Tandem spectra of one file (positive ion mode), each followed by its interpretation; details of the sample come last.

{"Spectrum": "F1", "PrecursorMz": 359.1037, "ChargeState": "1+", "data": {"261.1265": [100, "C11H21N2O3S+ (*CC(C)(C)C(O)C(=O)NCCC(=O)NCCS)"], "243.1159": [17, "C9H24O3PS+"], "184.0964": [23, "C9H14NO3+"], "183.0414": 3, "175.0532": [10, "C6H11N2O2S+ (*C(=O)NCCC(=O)NCCS)"], "166.0859": 3, "159.0582": [21, "C6H11N2OS+"], "158.0267": 2, "149.0736": 2, "142.0857": [17, "C7H12NO2+"], "141.0652": 3, "141.0477": 3, "132.0471": [28, "C5H10NOS+ (*CCC(=O)NCCS)"], "130.0858": [4, "C6H12NO2+"], "125.0703": 2, "124.0751": [5, "C7H10NO+"], "114.0366": [7, "C5H8NS+"], "99.0547": [8, "C4H7N2O+"], "88.0210": [18, "C3H6NS+"], "86.0959": [5, "C5H12N+"]}}
Annotation: [M+H]+ of C11H23N2O7PS, probably Phosphopantetheine, CC(C)(COP(=O)(O)O)C(O)C(=O)NCCC(=O)NCCS. Elutes at 2.0 min.
Possible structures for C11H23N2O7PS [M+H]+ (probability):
0.79 Phosphopantetheine, CC(C)(COP(=O)(O)O)C(O)C(=O)NCCC(=O)NCCS
0.21 none of these

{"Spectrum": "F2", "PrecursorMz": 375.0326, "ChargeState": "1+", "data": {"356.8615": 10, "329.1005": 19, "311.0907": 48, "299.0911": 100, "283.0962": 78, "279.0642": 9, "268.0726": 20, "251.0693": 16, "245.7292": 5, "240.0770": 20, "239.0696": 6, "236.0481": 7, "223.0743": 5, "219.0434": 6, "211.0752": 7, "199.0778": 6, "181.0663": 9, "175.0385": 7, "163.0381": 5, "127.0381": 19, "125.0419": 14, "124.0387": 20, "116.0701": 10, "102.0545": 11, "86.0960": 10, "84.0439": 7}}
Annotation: Fragments with one fitting formula: 127.0381 C6H7O3+, 124.0387 C6H6NO2+, 116.0701 C5H10NO2+, 102.0545 C4H8NO2+, 86.0960 C5H12N+, 84.0439 C4H6NO+. Elutes at 2.0 min.

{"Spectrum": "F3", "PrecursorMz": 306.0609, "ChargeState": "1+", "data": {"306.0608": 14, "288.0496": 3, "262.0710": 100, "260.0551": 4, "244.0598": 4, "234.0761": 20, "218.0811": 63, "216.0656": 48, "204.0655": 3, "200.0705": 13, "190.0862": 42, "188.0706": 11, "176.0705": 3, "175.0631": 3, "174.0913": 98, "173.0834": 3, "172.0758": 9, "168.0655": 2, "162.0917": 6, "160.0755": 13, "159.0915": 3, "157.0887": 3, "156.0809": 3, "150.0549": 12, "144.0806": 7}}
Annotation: Precursor loses CO2 to 262.0710. Fragments with one fitting formula: 144.0806 C10H10N+. Elutes at 2.0 min.

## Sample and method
Species: Sorghum bicolor
Instrument: Orbitrap Fusion
Sample: material: root; strain: accession PI29; method: HSS T3 reversed-phase LC, positive ESI, Orbitrap Fusion
Project: Sorghum Root Metabolomics
